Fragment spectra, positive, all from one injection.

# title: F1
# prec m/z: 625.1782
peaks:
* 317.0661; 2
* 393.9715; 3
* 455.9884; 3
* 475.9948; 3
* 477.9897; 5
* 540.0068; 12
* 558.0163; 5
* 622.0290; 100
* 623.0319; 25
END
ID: Ion formula C28H33O16+; adduct and structure open. Much of the strong signal is not assigned to this ion. Retention time: 240 s.

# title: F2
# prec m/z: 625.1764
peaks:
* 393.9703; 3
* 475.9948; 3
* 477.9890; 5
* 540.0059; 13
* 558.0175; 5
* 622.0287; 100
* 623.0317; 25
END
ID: Ion formula C28H33O16+; adduct and structure open. Much of the strong signal is not assigned to this ion. Retention time: 205 s.

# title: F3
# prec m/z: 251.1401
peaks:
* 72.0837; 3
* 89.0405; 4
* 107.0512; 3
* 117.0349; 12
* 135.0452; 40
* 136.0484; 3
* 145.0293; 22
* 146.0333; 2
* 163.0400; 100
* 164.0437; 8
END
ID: Likely Caffeoyl putrescin, NCCCCNC(=O)C=Cc1ccc(O)c(O)c1 (C13H18N2O3, [M+H]+). Likely class: Cinnamic acids and derivatives. Confidence 0.88. Retention time: 45 s.
Possible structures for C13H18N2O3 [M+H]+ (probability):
  Caffeoyl putrescin, NCCCCNC(=O)C=Cc1ccc(O)c(O)c1 88%
  none of these 12%

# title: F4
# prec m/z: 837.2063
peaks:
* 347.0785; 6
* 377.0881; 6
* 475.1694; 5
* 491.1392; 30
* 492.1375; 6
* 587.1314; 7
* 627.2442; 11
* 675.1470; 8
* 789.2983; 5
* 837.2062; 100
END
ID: Ion C35H42NaO22+, likely [M+Na]+ of C35H42O22; structure open. Another ion of the same compound would help confirm this. Confidence 0.84. Retention time: 241 s.

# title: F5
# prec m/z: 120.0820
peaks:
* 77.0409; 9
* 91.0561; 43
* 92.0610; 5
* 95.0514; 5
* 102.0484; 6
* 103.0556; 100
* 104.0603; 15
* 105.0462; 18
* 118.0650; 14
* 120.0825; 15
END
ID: Mass differences fit NH3 to 103.0556. By mass alone: 118.0650 C8H8N+, 103.0556 C8H7+. Retention time: 31 s.

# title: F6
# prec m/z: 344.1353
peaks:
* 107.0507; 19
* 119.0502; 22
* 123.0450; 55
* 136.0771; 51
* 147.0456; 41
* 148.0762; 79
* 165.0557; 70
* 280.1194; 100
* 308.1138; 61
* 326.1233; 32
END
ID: Fragments: 308.1138 C15H18NO6+, 280.1194 C14H18NO5+, 165.0557 C9H9O3+, 148.0762 C9H10NO+, 136.0771 C8H10NO+, 123.0450 C7H7O2+. [M+H]+ of C15H21NO8; probably N-Fructosyl tyrosine, O=C(O)C(Cc1ccc(O)cc1)NCC1(O)OC(CO)C(O)C1O or a near isomer. Likely class: Carboxylic acids and derivatives. Confidence 0.81. Retention time: 20 s.
Possible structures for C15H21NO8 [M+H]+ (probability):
  N-(1-deoxy-fructopyranos-1-yl)-tyrosine betaine, O=C(O)C(Cc1ccc(O)cc1)NCC1(O)OCC(O)C(O)C1O 16%
  N-Fructosyl tyrosine, O=C(O)C(Cc1ccc(O)cc1)NCC1(O)OC(CO)C(O)C1O 16%
  O=C(O)C(Cc1ccc(O)cc1)NCC(=O)C(O)C(O)C(O)CO 4%
  none of these 64%

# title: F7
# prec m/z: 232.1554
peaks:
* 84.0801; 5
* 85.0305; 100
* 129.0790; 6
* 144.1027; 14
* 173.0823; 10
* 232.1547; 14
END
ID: Ion formula probably C11H22NO4+. The call may need more than this one scan. Much of the strong signal is not assigned to this ion. Retention time: 42 s.

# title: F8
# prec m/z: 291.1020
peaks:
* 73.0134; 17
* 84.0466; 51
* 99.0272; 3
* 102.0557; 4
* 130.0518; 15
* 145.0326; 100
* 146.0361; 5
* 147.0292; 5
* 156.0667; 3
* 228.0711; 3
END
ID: Assigned ions: 147.0292 C5H7O5+, 145.0326 C6H9O2S+. Likely Glutamyl-S-allylcysteine, C=CCSCC(NC(=O)CCC(N)C(=O)O)C(=O)O (C11H18N2O5S, [M+H]+). Likely class: Carboxylic acids and derivatives. Confidence 0.83. Retention time: 47 s.
Possible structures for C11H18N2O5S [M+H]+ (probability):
  Glutamyl-S-allylcysteine, C=CCSCC(NC(=O)CCC(N)C(=O)O)C(=O)O 83%
  none of these 17%

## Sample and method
Source given for the study: food metagenome
Instrument: maXis
Preparation in this study: Standard ethanol extraction of food; C18 reversed-phase UHPLC; Bruker maXis Impact qTOF, positive polarity LC-MS/MS.
This injection: material: spicy raw tuna with sesame oil; method: C18 UHPLC, positive mode, maXis Impact; extract: ethanol
Dataset: GFOP - Food - plate25 complex mixed
